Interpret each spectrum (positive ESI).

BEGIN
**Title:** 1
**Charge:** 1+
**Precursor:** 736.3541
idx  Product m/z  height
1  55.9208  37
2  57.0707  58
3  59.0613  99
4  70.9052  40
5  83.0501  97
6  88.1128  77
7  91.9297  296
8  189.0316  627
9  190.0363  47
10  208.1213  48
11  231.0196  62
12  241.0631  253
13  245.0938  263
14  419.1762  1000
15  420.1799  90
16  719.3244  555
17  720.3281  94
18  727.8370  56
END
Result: By mass alone: 88.1128 C5H14N+, 59.0613 C2H7N2+, 57.0707 C4H9+. tR 329 s.

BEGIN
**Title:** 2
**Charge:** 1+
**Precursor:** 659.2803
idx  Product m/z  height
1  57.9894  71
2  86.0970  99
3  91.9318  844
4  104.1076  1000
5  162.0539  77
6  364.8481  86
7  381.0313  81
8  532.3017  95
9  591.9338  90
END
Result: By mass alone: 104.1076 C5H14NO+, 86.0970 C5H12N+. Possible markers: 104.1076 (choline). tR 403 s.

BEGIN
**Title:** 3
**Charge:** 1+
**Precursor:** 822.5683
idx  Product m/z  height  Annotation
1  59.0613  51
2  60.0818  21
3  86.0973  185  C5H12N+
4  91.9331  23
5  125.0005  110  C2H6O4P+
6  184.0741  1000
7  310.0201  21
8  501.1158  22
9  532.2034  21
10  804.5535  35
END
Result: Ion C46H81NO9P+, likely [M+H]+ of C46H80NO9P; structure open. tR 448 s.

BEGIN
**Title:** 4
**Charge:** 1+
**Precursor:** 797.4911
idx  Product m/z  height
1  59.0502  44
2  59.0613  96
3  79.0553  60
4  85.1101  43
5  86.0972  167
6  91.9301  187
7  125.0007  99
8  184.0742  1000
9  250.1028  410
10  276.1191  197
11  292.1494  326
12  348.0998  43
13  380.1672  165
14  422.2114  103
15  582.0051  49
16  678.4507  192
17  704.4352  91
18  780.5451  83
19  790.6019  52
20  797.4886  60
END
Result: By mass alone: 86.0972 C5H12N+, 79.0553 C6H7+, 59.0613 C2H7N2+. tR 457 s.

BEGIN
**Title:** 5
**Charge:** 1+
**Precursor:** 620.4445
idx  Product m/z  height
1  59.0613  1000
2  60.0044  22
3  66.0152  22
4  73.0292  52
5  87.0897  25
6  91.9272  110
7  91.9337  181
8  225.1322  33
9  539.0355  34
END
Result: By mass alone: 73.0292 C3H5O2+, 59.0613 C2H7N2+. tR 473 s.

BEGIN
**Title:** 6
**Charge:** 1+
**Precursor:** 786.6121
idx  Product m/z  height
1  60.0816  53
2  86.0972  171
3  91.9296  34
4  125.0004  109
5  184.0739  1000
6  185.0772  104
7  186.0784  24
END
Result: By mass alone: 86.0972 C5H12N+, 60.0816 C3H10N+. tR 720 s.

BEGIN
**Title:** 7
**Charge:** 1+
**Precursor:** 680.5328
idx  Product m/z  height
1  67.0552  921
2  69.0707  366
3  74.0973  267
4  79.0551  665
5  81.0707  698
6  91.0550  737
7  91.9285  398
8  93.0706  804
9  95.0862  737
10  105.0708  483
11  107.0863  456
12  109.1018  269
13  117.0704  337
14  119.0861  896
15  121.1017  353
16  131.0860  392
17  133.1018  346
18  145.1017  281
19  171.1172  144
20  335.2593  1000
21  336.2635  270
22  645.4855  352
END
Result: By mass alone: 145.1017 C11H13+, 133.1018 C10H13+, 131.0860 C10H11+, 121.1017 C9H13+, 119.0861 C9H11+, 117.0704 C9H9+, 109.1018 C8H13+, 107.0863 C8H11+, 105.0708 C8H9+, 95.0862 C7H11+, 93.0706 C7H9+, 91.0550 C7H7+, 81.0707 C6H9+, 79.0551 C6H7+, 74.0973 C4H12N+, 69.0707 C5H9+, 67.0552 C5H7+. Possible markers: 91.0550 (benzyl or tropylium). Candidate ion formulas, none certain: C36H74NO10+ 0.13. tR 743 s.

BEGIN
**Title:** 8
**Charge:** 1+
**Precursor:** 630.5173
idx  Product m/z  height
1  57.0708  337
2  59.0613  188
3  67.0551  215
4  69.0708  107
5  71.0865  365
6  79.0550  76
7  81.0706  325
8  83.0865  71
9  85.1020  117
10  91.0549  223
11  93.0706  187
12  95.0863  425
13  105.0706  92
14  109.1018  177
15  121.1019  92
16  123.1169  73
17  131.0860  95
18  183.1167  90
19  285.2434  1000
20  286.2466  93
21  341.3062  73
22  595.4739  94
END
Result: By mass alone: 131.0860 C10H11+, 121.1019 C9H13+, 109.1018 C8H13+, 105.0706 C8H9+, 95.0863 C7H11+, 93.0706 C7H9+, 91.0549 C7H7+, 85.1020 C6H13+, 83.0865 C6H11+, 81.0706 C6H9+, 79.0550 C6H7+, 71.0865 C5H11+, 69.0708 C5H9+, 67.0551 C5H7+, 59.0613 C2H7N2+, 57.0708 C4H9+. Possible markers: 91.0549 (benzyl or tropylium). tR 759 s.

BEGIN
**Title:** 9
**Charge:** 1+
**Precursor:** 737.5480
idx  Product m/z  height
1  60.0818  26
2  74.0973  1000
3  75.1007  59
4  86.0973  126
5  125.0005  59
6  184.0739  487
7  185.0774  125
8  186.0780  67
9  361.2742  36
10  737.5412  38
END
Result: By mass alone: 86.0973 C5H12N+, 74.0973 C4H12N+. tR 784 s.

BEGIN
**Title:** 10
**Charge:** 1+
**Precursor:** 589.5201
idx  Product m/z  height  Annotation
1  57.0707  57  C4H9+
2  59.0613  301
3  67.0550  357  C5H7+
4  69.0707  306  C5H9+
5  71.0864  55  C5H11+
6  79.0551  67  C6H7+
7  81.0707  392  C6H9+
8  83.0863  201  C6H11+
9  88.1126  71
10  91.9307  38
11  93.0706  74  C7H9+
12  95.0863  413  C7H11+
13  97.1018  161  C7H13+
14  107.0861  42  C8H11+
15  109.1019  239  C8H13+
16  111.1174  44  C8H15+
17  121.1017  137  C9H13+
18  123.1173  35  C9H15+
19  135.1174  66  C10H15+
20  310.3097  301
21  328.3221  72
22  589.5207  1000  C38H69O4+ precursor
END
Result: Ion C38H69O4+, likely [M+H-H2O]+ of C38H70O5; structure open. tR 825 s.

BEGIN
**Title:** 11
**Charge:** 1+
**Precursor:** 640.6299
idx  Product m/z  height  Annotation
1  57.0708  262  C4H9+
2  59.0613  481
3  60.0453  1000  C2H6NO+
4  67.0551  211  C5H7+
5  69.0708  296  C5H9+
6  71.0863  271  C5H11+
7  81.0708  343  C6H9+
8  83.0864  271  C6H11+
9  85.1020  228  C6H13+
10  91.9306  498
11  95.0862  411  C7H11+
12  109.1019  262  C8H13+
13  264.2688  534  C18H34N+
14  282.2797  418  C18H36NO+
15  300.2900  356  C18H38NO2+
16  311.2947  984  C20H39O2+
17  339.2901  494  C21H39O3+
18  341.3047  524  C21H41O3+
19  605.5501  605
20  622.6147  896  C40H80NO3+ (H2O lost)
21  623.6163  244
22  640.6261  850  C40H82NO4+ precursor
END
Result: Ion C40H82NO4+, likely [M+H]+ of C40H81NO4; structure open. Class: Sphingolipids. tR 861 s.

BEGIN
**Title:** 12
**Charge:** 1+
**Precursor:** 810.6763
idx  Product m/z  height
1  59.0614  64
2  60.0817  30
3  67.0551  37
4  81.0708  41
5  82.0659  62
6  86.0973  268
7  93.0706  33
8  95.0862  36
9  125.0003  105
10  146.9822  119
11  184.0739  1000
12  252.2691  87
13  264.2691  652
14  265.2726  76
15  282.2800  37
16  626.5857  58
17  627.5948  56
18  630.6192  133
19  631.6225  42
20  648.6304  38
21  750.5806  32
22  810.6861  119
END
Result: Losses from the precursor: C6H12O6 to 630.6192. By mass alone: 86.0973 C5H12N+, 82.0659 C5H8N+, 59.0614 C2H7N2+. tR 865 s.

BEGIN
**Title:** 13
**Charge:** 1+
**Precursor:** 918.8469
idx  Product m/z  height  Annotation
1  67.0552  33
2  74.0973  66
3  81.0707  47  C6H9+
4  88.1128  1000
5  89.1163  37
6  91.9294  42
7  95.0861  40
8  102.1284  487
9  109.1020  25
END
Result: Best ion formula, uncertain: C58H112NO6+. tR 982 s.

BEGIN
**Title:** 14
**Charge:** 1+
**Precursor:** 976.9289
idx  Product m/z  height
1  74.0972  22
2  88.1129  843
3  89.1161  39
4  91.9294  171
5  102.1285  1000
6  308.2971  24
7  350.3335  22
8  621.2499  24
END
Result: Best ion formula, uncertain: C62H122NO6+. tR 1036 s.

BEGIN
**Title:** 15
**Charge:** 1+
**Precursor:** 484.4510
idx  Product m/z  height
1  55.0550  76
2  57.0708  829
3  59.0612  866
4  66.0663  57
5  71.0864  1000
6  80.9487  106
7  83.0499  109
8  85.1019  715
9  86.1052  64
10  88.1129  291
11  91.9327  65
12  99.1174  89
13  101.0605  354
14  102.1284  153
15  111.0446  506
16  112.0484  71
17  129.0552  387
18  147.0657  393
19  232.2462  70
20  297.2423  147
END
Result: By mass alone: 102.1284 C6H16N+, 99.1174 C7H15+, 88.1129 C5H14N+, 85.1019 C6H13+, 71.0864 C5H11+, 59.0612 C2H7N2+, 57.0708 C4H9+, 55.0550 C4H7+. tR 1050 s.

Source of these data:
Sample origin: Homo sapiens
MS platform: Q-Exactive
Preparation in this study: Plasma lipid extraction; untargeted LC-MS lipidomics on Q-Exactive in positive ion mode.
Material: plasma
Method: positive mode LC-MS, Q-Exactive
Clinical group: normal control
Data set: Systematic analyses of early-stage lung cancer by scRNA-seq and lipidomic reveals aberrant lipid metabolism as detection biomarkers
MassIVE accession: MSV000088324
